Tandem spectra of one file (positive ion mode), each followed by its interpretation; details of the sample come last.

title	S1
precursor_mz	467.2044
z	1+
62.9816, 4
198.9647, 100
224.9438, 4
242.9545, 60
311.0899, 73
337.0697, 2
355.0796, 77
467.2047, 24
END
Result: Tentative formulas, best first: C19H35N2O9S+ 0.24. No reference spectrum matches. Retention time: 1213 s.

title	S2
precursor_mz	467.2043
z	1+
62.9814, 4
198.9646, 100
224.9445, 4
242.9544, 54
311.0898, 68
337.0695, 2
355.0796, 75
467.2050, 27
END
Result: Tentative formulas, best first: C19H35N2O9S+ 0.19. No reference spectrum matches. Retention time: 1215 s.

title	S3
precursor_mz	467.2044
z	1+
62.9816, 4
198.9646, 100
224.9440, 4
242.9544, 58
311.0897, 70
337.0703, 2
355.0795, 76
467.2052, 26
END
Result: Tentative formulas, best first: C19H35N2O9S+ 0.21. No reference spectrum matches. Retention time: 1223 s.

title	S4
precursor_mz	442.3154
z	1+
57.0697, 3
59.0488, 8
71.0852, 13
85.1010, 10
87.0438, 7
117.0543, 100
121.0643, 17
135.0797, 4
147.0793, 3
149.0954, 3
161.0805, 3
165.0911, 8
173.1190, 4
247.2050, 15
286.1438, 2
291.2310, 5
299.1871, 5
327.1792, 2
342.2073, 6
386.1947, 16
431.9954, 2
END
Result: [M+NH4]+ of C24H40O6; a weak lead is CCCCCCCCCc1ccc(OCCOCCOCCOCC(=O)OC)cc1 or something close to it. Likely class: Phenol ethers. (p = 0.52). Retention time: 1226 s.
Possible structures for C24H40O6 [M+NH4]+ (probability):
CCCCCCCCCc1ccc(OCCOCCOCCOCC(=O)OC)cc1 0.43
CCCCCCC(C)(C)c1ccc(OCCOCCOCCOCC(=O)OC)cc1 (in silico) 0.04
something else 0.53
Peak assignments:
59.0488 = C3H7O+
71.0852 = C5H11+
85.1010 = C6H13+
87.0438 = C4H7O2+
117.0543 = C5H9O3+
121.0643 = C8H9O+
135.0797 = C9H11O+
165.0911 = C10H13O2+
247.2050 = C17H27O+ (C7H17NO5 lost)
291.2310 = C19H31O2+ (C5H13NO4 lost)

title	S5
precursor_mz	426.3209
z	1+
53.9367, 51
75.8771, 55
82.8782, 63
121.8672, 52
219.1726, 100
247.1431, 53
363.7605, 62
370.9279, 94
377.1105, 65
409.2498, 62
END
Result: Best ion formula, uncertain: C24H44NO5+. Retention time: 1229 s.

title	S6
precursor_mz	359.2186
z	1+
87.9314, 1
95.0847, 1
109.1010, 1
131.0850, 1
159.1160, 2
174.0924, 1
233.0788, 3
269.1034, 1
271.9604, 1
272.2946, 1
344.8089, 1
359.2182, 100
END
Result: Best ion formula, uncertain: C20H32NaO4+. (p = 0.81). Retention time: 1230 s.
Possible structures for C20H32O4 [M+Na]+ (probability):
CC1=CCC2(C(C)C)CCC(C)(O2)C2CCC(C)(O2)C(O)CC1=O 0.13
CC1=CCCC2(C)OC2CC2(C(C)C)CCC(C)(O2)C(O)CC1=O 0.07
something else 0.80
Peak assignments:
95.0847 = C7H11+
109.1010 = C8H13+
131.0850 = C10H11+
159.1160 = C12H15+
233.0788 = C11H14NaO4+ (C9H18 lost)
359.2182 = C20H32NaO4+ (precursor)

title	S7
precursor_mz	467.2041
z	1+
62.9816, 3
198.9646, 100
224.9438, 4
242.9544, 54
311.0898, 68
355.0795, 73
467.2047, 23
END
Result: Tentative formulas, best first: C19H35N2O9S+ 0.18. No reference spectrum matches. Retention time: 1231 s.

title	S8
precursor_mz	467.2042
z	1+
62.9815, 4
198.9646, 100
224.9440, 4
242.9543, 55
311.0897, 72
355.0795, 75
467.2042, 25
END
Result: Tentative formulas, best first: C19H35N2O9S+ 0.16. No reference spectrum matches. Retention time: 1233 s.

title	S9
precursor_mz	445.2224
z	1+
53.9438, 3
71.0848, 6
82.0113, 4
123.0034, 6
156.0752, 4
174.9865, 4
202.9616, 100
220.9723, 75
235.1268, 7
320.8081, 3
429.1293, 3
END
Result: [M+Na]+ of C20H38O7S, probably Docusate, CCCCC(CC)COC(=O)CC(C(=O)OCC(CC)CCCC)S(=O)(=O)O. Likely class: Fatty Acyls. (p = 0.71). Retention time: 1233 s.
Possible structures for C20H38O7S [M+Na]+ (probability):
Docusate, CCCCC(CC)COC(=O)CC(C(=O)OCC(CC)CCCC)S(=O)(=O)O 0.71
something else 0.29
Peak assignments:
71.0848 = C5H11+
202.9616 = C4H4NaO6S+
220.9723 = C4H6NaO7S+

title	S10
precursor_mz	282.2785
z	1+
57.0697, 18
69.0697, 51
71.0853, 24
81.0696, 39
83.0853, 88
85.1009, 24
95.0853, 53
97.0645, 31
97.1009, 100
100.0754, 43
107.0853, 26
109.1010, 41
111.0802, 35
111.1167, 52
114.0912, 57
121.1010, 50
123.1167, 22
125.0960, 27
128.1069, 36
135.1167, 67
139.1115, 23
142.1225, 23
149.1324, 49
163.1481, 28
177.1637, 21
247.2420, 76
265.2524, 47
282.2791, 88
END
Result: Tentatively the lipid FA 18:1 amide (C18H35NO, [M+H]+). (p = 0.52). Retention time: 1238 s.
Peak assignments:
57.0697 = C4H9+
69.0697 = C5H9+
71.0853 = C5H11+
81.0696 = C6H9+
83.0853 = C6H11+ (C12H25NO lost)
85.1009 = C6H13+ (C12H23NO lost)
95.0853 = C7H11+ (C11H25NO lost)
97.0645 = C6H9O+ (C12H27N lost)
97.1009 = C7H13+ (C11H23NO lost)
100.0754 = C5H10NO+ (C13H26 lost)
107.0853 = C8H11+ (C10H25NO lost)
109.1010 = C8H13+ (C10H23NO lost)
111.0802 = C7H11O+ (C11H25N lost)
111.1167 = C8H15+ (C10H21NO lost)
114.0912 = C6H12NO+ (C12H24 lost)
121.1010 = C9H13+ (C9H23NO lost)
123.1167 = C9H15+ (C9H21NO lost)
125.0960 = C8H13O+ (C10H23N lost)
128.1069 = C7H14NO+ (C11H22 lost)
135.1167 = C10H15+ (C8H21NO lost)
139.1115 = C9H15O+ (C9H21N lost)
142.1225 = C8H16NO+ (C10H20 lost)
149.1324 = C11H17+ (C7H19NO lost)
247.2420 = C18H31+ (H2O + NH3 lost)
265.2524 = C18H33O+ (NH3 lost)
282.2791 = C18H36NO+ (precursor)

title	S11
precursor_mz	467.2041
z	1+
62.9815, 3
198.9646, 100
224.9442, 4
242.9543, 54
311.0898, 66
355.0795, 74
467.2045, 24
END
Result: Tentative formulas, best first: C19H35N2O9S+ 0.17. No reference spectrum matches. Retention time: 1241 s.

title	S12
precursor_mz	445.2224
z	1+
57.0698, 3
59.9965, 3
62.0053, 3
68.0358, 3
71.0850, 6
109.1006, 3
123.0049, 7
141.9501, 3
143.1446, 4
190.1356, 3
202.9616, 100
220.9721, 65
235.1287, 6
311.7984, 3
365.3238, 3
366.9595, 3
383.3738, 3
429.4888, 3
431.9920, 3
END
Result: [M+Na]+ of C20H38O7S, probably Docusate, CCCCC(CC)COC(=O)CC(C(=O)OCC(CC)CCCC)S(=O)(=O)O. Likely class: Fatty Acyls. (p = 0.70). Retention time: 1241 s.
Possible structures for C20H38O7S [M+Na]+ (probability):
Docusate, CCCCC(CC)COC(=O)CC(C(=O)OCC(CC)CCCC)S(=O)(=O)O 0.70
something else 0.30
Peak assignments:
71.0850 = C5H11+
123.0049 = C4H4NaO3+
202.9616 = C4H4NaO6S+
220.9721 = C4H6NaO7S+

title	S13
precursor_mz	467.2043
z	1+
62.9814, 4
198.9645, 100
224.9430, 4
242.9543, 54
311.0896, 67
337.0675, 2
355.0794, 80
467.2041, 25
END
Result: Tentative formulas, best first: C19H35N2O9S+ 0.11. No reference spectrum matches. Retention time: 1242 s.

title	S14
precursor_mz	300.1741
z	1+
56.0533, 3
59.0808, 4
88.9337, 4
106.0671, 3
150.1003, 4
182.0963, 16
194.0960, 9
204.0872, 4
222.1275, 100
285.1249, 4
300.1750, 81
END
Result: Ion C22H22N+, likely [M+H]+ of C22H21N; structure open. (p = 0.85). Retention time: 1242 s.
Peak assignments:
182.0963 = C13H12N+ (C9H10 lost)
194.0960 = C14H12N+ (C8H10 lost)
222.1275 = C16H16N+ (C6H6 lost)
300.1750 = C22H22N+ (precursor)

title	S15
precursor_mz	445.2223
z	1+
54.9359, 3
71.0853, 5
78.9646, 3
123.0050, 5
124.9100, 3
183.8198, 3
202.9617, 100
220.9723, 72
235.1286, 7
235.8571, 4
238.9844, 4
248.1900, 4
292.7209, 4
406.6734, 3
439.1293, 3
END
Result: [M+Na]+ of C20H38O7S, probably Docusate, CCCCC(CC)COC(=O)CC(C(=O)OCC(CC)CCCC)S(=O)(=O)O. Likely class: Fatty Acyls. (p = 0.70). Retention time: 1243 s.
Possible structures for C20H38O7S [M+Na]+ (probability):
Docusate, CCCCC(CC)COC(=O)CC(C(=O)OCC(CC)CCCC)S(=O)(=O)O 0.70
something else 0.30
Peak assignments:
71.0853 = C5H11+
123.0050 = C4H4NaO3+
202.9617 = C4H4NaO6S+
220.9723 = C4H6NaO7S+

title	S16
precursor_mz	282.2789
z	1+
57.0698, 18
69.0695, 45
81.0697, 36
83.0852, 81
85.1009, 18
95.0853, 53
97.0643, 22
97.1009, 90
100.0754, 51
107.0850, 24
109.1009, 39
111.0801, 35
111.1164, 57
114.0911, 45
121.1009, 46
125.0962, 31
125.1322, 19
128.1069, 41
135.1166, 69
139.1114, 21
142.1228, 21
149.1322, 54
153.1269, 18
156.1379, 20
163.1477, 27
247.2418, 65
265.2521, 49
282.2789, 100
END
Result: Tentatively the lipid FA 18:1 amide (C18H35NO, [M+H]+). (p = 0.52). Retention time: 1246 s.
Peak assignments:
57.0698 = C4H9+
69.0695 = C5H9+
81.0697 = C6H9+
83.0852 = C6H11+ (C12H25NO lost)
85.1009 = C6H13+ (C12H23NO lost)
95.0853 = C7H11+ (C11H25NO lost)
97.0643 = C6H9O+ (C12H27N lost)
97.1009 = C7H13+ (C11H23NO lost)
100.0754 = C5H10NO+ (C13H26 lost)
107.0850 = C8H11+ (C10H25NO lost)
109.1009 = C8H13+ (C10H23NO lost)
111.0801 = C7H11O+ (C11H25N lost)
111.1164 = C8H15+ (C10H21NO lost)
114.0911 = C6H12NO+ (C12H24 lost)
121.1009 = C9H13+ (C9H23NO lost)
125.0962 = C8H13O+ (C10H23N lost)
125.1322 = C9H17+ (C9H19NO lost)
128.1069 = C7H14NO+ (C11H22 lost)
135.1166 = C10H15+ (C8H21NO lost)
139.1114 = C9H15O+ (C9H21N lost)
142.1228 = C8H16NO+ (C10H20 lost)
149.1322 = C11H17+ (C7H19NO lost)
153.1269 = C10H17O+ (C8H19N lost)
156.1379 = C9H18NO+ (C9H18 lost)
247.2418 = C18H31+ (H2O + NH3 lost)
265.2521 = C18H33O+ (NH3 lost)
282.2789 = C18H36NO+ (precursor)

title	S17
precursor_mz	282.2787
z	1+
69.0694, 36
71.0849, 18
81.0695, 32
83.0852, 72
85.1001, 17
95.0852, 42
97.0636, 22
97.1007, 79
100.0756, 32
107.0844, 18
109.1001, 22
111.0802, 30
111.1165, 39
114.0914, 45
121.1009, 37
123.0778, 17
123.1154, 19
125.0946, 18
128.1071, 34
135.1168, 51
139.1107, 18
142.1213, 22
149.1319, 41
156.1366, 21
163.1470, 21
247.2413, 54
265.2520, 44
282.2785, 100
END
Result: Tentatively the lipid FA 18:1 amide (C18H35NO, [M+H]+). (p = 0.51). Retention time: 1247 s.
Peak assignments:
69.0694 = C5H9+
71.0849 = C5H11+
81.0695 = C6H9+
83.0852 = C6H11+ (C12H25NO lost)
85.1001 = C6H13+ (C12H23NO lost)
95.0852 = C7H11+ (C11H25NO lost)
97.0636 = C6H9O+ (C12H27N lost)
97.1007 = C7H13+ (C11H23NO lost)
100.0756 = C5H10NO+ (C13H26 lost)
107.0844 = C8H11+ (C10H25NO lost)
109.1001 = C8H13+ (C10H23NO lost)
111.0802 = C7H11O+ (C11H25N lost)
111.1165 = C8H15+ (C10H21NO lost)
114.0914 = C6H12NO+ (C12H24 lost)
121.1009 = C9H13+ (C9H23NO lost)
128.1071 = C7H14NO+ (C11H22 lost)
135.1168 = C10H15+ (C8H21NO lost)
139.1107 = C9H15O+ (C9H21N lost)
149.1319 = C11H17+ (C7H19NO lost)
247.2413 = C18H31+ (H2O + NH3 lost)
265.2520 = C18H33O+ (NH3 lost)
282.2785 = C18H36NO+ (precursor)

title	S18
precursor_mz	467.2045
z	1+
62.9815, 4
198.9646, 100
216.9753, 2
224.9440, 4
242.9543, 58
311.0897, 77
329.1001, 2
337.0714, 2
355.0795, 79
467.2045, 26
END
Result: Tentative formulas, best first: C19H35N2O9S+ 0.46. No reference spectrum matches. Retention time: 1249 s.

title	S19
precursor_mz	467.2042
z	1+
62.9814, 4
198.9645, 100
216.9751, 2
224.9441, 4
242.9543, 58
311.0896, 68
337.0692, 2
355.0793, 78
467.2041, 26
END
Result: Tentative formulas, best first: C19H35N2O9S+ 0.17. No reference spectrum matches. Retention time: 1255 s.

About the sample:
Source given for the study: environmental samples
Acquired on: Q Exactive
Preparation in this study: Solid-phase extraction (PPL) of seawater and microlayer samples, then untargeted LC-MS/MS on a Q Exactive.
Setting: seaspray mesocosm
Material: dissolved organic matter
Extract: solid-phase extraction (PPL)
Data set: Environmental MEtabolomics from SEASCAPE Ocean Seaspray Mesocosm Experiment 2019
